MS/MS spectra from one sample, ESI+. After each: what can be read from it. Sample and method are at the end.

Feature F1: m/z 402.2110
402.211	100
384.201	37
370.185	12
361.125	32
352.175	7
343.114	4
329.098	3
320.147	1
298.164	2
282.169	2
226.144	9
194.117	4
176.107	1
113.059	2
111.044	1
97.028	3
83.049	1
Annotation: Best ion formula, uncertain: C19H32NO8+. It comes off at 1.5 min.

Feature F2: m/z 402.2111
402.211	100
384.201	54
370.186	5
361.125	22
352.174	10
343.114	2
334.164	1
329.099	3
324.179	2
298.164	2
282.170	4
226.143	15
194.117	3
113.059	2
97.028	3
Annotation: Main product ions: 384.201 C19H30NO7+, 370.186 C18H28NO7+, 352.174 C18H26NO6+, 226.143 C12H20NO3+. Likely formula C19H31NO8 ([M+H]+, ion C19H32NO8+). It comes off at 1.8 min.

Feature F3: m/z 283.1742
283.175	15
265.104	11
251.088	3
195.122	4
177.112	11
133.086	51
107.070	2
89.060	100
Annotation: Assigned ions: 177.112 C8H17O4+, 133.086 C6H13O3+, 89.060 C4H9O2+. Likely Hexaethylene glycol, OCCOCCOCCOCCOCCOCCO (C12H26O7, [M+H]+). Likely class: Organooxygen compounds. It comes off at 1.5 min.
Structure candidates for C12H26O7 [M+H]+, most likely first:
  82% Hexaethylene glycol, OCCOCCOCCOCCOCCOCCO
  18% not listed

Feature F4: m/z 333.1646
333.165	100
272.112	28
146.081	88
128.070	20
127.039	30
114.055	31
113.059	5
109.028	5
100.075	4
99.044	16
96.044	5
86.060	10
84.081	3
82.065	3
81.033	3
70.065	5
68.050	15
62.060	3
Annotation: Fragments with one fitting formula: 146.081 C6H12NO3+, 127.039 C6H7O3+, 114.055 C5H8NO2+. It comes off at 1.6 min.

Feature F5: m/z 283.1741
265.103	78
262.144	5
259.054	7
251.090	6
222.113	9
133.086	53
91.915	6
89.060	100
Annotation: Tentatively Hexaethylene glycol, OCCOCCOCCOCCOCCOCCO (C12H26O7, [M+H]+). Likely class: Organooxygen compounds. It comes off at 1.8 min.
Structure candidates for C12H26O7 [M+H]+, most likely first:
  66% Hexaethylene glycol, OCCOCCOCCOCCOCCOCCO
  34% not listed

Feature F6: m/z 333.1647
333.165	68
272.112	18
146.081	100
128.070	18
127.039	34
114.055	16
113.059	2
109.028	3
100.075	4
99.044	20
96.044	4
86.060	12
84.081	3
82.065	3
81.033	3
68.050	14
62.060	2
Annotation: Fragments with one fitting formula: 146.081 C6H12NO3+, 127.039 C6H7O3+, 99.044 C5H7O2+. It comes off at 1.6 min.

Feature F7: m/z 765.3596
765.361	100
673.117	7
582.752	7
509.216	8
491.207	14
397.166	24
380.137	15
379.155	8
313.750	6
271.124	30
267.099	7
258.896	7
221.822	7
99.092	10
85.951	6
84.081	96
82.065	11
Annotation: Fragments with one fitting formula: 99.092 C5H11N2+, 84.081 C5H10N+, 82.065 C5H8N+. Possible markers: 84.081 (lysine or pipecolate immonium). It comes off at 1.8 min.

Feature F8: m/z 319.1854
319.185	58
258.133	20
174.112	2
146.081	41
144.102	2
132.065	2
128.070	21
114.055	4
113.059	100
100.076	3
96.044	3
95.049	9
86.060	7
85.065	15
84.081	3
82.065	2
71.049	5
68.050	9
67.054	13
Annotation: Peaks explained: 258.133 C12H20NO5+, 146.081 C6H12NO3+, 128.070 C6H10NO2+, 113.059 C6H9O2+, 85.065 C5H9O+, 67.054 C5H7+. Best ion formula, uncertain: C14H27N2O6+. It comes off at 1.6 min.

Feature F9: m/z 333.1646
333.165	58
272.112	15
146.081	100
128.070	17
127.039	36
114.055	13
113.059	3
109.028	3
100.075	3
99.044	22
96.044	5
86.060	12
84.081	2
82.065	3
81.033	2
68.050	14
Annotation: Fragments with one fitting formula: 146.081 C6H12NO3+, 127.039 C6H7O3+, 99.044 C5H7O2+. It comes off at 1.5 min.

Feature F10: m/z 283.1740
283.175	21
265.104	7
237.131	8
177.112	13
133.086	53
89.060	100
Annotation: Likely Hexaethylene glycol, OCCOCCOCCOCCOCCOCCO (C12H26O7, [M+H]+). Likely class: Organooxygen compounds. It comes off at 1.6 min.
Structure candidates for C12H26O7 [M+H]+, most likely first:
  82% Hexaethylene glycol, OCCOCCOCCOCCOCCOCCO
  18% not listed

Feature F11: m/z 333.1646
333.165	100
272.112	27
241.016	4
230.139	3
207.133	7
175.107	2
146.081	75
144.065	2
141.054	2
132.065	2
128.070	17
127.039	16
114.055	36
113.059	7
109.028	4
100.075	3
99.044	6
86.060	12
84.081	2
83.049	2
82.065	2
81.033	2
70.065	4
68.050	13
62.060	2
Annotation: Ranked ion formulas (unconfirmed): C14H25N2O7+, score 0.75. The first would be C14H24N2O7 as [M+H]+. Fragments with one fitting formula: 146.081 C6H12NO3+, 128.070 C6H10NO2+, 114.055 C5H8NO2+. It comes off at 1.8 min.

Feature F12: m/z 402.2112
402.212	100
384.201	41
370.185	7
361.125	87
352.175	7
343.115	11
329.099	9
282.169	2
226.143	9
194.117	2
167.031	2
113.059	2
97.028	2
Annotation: Best ion formula, uncertain: C19H32NO8+. It comes off at 1.6 min.

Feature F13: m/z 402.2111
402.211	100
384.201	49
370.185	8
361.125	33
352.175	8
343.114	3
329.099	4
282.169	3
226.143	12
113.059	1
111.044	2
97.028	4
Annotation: Assigned ions: 384.201 C19H30NO7+, 370.185 C18H28NO7+, 352.175 C18H26NO6+, 282.169 C15H24NO4+, 226.143 C12H20NO3+, 97.028 C5H5O2+. Best ion formula, uncertain: C19H32NO8+. It comes off at 1.7 min.

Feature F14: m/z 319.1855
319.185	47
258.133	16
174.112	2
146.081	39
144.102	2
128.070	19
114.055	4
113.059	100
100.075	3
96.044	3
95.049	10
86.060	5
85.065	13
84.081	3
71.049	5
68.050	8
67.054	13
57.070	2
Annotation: Main product ions: 146.081 C6H12NO3+, 113.059 C6H9O2+. Best ion formula, uncertain: C14H27N2O6+. It comes off at 1.5 min.

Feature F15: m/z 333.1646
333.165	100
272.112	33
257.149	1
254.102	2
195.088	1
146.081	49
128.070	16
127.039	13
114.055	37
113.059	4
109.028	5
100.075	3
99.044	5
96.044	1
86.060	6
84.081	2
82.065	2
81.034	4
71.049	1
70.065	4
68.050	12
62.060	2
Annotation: Ranked ion formulas (unconfirmed): C14H25N2O7+, score 0.73. The first would be C14H24N2O7 as [M+H]+. Fragments with one fitting formula: 146.081 C6H12NO3+, 128.070 C6H10NO2+, 114.055 C5H8NO2+. It comes off at 1.7 min.

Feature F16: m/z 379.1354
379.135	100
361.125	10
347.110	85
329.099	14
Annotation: Fragment formulas: 361.125 C17H22NaO7+, 347.110 C16H20NaO7+. Best ion formula, uncertain: C17H24NaO8+. It comes off at 1.6 min.

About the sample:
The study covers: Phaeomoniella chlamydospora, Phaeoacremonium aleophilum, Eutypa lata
MS platform: Q Exactive
Material: fungal culture extract
Study: Fungal Siderophores
Repository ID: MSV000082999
